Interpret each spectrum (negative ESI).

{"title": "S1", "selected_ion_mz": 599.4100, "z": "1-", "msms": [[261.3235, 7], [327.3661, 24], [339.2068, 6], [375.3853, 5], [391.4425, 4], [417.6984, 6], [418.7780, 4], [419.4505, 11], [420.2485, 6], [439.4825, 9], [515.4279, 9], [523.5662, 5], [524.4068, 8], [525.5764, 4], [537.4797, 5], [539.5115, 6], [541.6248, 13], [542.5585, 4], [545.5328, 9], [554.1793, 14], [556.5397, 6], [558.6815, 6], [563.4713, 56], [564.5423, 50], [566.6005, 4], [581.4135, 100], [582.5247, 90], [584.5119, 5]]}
Best ion formula, uncertain: C40H55O4-. Some main peaks are unassigned, so the spectrum may be mixed. Retention time: 6005 s. CE 35.

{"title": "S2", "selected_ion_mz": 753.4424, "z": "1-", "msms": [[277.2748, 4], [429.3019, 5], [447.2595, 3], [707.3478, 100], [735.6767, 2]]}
Best ion formula, uncertain: C40H65O13-. Some main peaks are unassigned, so the spectrum may be mixed. Retention time: 6027 s. CE 35.

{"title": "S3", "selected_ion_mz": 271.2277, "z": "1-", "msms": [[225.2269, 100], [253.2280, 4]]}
Best ion formula, uncertain: C16H31O3-. A better scan would help confirm this. Some main peaks are unassigned, so the spectrum may be mixed. Retention time: 6029 s. CE 35.

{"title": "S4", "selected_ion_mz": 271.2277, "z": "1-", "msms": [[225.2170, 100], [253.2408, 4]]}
Ion formula C16H31O3-; adduct and structure open. A better scan would help confirm this. Some main peaks are unassigned, so the spectrum may be mixed. Retention time: 6032 s. CE 35.

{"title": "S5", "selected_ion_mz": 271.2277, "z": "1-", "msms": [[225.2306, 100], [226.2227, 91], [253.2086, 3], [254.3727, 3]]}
Best ion formula, uncertain: C16H31O3-. Some main peaks are unassigned, so the spectrum may be mixed. Retention time: 6033 s. CE 35.

{"title": "S6", "selected_ion_mz": 271.2277, "z": "1-", "msms": [[225.2234, 100, "C15H29O- (loss of CH2O2)"], [226.2458, 90], [253.3476, 3], [254.3701, 3]]}
Best ion formula, uncertain: C16H31O3-. A better scan would help confirm this. Retention time: 6034 s. CE 35.

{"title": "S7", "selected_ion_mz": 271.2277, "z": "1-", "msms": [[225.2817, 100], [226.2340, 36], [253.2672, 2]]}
Best ion formula, uncertain: C16H31O3-. Some main peaks are unassigned, so the spectrum may be mixed. Retention time: 6037 s. CE 35.

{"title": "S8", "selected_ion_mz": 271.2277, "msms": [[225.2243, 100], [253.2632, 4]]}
Ion formula C16H31O3-; adduct and structure open. Retention time: 6053 s. CE 35.

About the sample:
Listed for the study as a whole: Petroselinum crispum, blank sample
Instrument: LTQ-FT (Thermo Fisher Scientific)
Sample: treatment: cultivation shelf grown, 34S labeled; organism: Petroselinum crispum; tissue: shoot
Dataset: LC-MS analysis of parsley
Repository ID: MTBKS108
